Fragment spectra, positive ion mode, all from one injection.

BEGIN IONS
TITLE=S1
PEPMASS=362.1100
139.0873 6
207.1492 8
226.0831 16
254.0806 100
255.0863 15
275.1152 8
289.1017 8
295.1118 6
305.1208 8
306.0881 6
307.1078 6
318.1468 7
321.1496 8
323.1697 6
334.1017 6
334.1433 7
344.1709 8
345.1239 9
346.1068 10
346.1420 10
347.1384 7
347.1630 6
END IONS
By mass alone: 139.0873 C7H11N2O+. Ranked ion formulas (unconfirmed): C11H22N3NaO7P+, score 0.18. Elutes at 5.2 min.

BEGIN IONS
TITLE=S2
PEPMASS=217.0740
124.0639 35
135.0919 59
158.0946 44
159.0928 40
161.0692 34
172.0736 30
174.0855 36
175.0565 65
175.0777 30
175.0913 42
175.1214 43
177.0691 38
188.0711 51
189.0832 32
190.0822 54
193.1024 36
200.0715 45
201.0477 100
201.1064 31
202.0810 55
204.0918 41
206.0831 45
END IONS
By mass alone: 135.0919 C8H11N2+. Elutes at 5.2 min.

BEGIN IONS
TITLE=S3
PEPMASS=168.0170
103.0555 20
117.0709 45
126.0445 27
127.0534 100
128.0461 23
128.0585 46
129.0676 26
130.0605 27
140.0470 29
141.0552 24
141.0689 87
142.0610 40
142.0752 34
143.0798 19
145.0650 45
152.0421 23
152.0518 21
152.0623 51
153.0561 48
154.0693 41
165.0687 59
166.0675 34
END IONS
No confident match or formula. Elutes at 4.9 min.

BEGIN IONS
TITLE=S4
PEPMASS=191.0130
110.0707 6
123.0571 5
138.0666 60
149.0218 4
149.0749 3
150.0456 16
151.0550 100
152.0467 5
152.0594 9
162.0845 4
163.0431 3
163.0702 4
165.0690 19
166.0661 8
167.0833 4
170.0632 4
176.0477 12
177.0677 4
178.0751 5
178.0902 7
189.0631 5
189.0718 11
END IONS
Unknown. Elutes at 4.4 min.

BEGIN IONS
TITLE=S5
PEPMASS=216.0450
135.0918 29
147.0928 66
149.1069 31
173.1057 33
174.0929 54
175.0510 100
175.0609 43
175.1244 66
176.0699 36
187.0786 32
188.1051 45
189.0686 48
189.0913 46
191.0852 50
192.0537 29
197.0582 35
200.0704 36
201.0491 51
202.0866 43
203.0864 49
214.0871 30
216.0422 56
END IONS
No confident match or formula. Elutes at 5.3 min.

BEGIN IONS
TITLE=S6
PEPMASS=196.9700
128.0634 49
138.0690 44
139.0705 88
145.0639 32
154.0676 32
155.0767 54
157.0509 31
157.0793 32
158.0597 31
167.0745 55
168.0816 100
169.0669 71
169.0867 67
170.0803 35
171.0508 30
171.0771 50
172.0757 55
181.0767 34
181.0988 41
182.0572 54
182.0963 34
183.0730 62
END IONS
No annotation. Elutes at 4.5 min.

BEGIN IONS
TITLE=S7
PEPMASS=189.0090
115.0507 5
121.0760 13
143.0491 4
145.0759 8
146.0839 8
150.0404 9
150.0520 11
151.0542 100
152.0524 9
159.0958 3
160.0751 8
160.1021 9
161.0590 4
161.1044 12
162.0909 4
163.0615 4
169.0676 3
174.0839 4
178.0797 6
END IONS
No confident match or formula. Elutes at 4.3 min.

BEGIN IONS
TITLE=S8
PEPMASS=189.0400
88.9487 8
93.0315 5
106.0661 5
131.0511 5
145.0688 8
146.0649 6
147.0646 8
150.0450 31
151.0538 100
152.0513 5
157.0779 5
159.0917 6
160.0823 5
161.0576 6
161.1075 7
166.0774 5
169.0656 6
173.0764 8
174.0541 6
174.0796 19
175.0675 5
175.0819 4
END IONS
No confident match or formula. Elutes at 5.1 min.

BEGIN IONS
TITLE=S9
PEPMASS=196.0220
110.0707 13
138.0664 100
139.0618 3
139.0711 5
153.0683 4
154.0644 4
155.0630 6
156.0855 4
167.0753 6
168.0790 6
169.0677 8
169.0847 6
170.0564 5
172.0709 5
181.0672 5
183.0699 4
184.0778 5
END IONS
No confident match or formula. Elutes at 4.2 min.

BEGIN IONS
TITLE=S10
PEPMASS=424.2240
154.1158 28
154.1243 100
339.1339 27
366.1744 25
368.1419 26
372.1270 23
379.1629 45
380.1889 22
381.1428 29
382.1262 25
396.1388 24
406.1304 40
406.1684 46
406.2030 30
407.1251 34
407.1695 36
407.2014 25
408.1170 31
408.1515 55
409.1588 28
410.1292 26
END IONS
Ion formula probably C24H30N3O4+. Elutes at 4.6 min.

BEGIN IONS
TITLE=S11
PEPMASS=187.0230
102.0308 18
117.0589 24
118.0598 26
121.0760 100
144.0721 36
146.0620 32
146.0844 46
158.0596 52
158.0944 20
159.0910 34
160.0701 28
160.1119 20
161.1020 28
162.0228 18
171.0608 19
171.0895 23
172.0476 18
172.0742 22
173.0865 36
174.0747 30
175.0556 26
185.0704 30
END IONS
Unassigned. Elutes at 4.3 min.

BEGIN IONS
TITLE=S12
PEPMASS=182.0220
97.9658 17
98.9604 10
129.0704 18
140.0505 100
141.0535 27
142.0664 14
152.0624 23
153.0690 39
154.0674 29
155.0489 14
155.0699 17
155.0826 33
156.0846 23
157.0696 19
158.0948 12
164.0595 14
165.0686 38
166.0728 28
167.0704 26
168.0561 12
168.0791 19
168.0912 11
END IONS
Unknown. Elutes at 4.5 min.

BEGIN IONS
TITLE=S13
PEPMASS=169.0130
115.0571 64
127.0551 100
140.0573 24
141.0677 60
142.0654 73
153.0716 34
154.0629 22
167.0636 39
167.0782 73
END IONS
No confident match or formula. Elutes at 5.0 min.

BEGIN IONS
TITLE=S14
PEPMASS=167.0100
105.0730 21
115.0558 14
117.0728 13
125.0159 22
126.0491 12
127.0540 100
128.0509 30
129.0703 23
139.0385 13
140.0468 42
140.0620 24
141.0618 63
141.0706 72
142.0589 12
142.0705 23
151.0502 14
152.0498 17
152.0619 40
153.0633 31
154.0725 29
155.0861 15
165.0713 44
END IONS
No annotation. Elutes at 4.7 min.

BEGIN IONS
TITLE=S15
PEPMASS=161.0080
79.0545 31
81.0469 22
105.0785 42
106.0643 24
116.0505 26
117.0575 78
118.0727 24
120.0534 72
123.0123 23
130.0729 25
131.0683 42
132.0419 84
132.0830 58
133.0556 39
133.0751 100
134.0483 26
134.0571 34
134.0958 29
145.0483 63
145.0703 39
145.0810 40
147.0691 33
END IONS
No annotation. Elutes at 4.2 min.

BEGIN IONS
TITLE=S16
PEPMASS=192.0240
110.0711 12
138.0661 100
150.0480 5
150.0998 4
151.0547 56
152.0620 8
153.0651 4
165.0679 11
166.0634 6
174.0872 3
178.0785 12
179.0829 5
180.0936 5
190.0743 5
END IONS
No annotation. Elutes at 5.3 min.

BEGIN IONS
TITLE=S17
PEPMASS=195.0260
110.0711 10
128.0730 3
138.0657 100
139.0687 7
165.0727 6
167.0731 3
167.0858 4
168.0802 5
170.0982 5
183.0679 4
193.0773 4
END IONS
Unknown. Elutes at 4.6 min.

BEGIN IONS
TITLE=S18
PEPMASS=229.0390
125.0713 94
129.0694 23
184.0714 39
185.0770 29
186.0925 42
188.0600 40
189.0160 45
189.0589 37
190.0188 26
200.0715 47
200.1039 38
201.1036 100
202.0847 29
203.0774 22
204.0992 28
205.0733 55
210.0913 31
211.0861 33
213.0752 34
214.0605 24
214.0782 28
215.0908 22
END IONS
By mass alone: 129.0694 C10H9+, 125.0713 C6H9N2O+. Elutes at 4.6 min.

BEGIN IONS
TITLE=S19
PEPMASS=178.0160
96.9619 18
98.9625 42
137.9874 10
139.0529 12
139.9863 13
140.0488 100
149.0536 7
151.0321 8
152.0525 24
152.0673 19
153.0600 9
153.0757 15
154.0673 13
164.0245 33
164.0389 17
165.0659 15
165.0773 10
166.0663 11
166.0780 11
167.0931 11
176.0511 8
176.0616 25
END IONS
Unassigned. Elutes at 5.0 min.

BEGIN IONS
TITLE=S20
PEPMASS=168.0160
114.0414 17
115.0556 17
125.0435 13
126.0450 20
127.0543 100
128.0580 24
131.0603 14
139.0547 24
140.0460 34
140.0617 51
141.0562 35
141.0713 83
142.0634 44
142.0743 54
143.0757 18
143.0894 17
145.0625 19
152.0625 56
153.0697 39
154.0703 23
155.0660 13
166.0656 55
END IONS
No annotation. Elutes at 4.4 min.

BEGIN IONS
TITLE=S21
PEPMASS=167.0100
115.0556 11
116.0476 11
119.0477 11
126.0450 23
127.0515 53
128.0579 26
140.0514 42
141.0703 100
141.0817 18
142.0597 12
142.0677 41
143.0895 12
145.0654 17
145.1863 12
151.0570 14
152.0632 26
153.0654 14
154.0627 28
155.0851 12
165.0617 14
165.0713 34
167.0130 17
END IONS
Unassigned. Elutes at 4.7 min.

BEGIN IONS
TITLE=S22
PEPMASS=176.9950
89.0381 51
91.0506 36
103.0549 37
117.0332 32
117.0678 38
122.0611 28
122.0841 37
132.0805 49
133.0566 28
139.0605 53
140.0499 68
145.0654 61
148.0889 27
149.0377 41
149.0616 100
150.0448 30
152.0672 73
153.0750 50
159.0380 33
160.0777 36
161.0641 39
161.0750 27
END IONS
No annotation. Elutes at 4.2 min.

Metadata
Organism or sample type: Lecanicillium psalliotae
Mass spectrometer: Xevo TQ MS
Study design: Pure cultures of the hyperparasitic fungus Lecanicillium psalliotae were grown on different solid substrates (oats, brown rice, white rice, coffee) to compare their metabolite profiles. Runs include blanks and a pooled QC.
Sample metadata: medium: coffee; strain: H35
Project: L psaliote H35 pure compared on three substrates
Keywords: Hyperparasite fungi
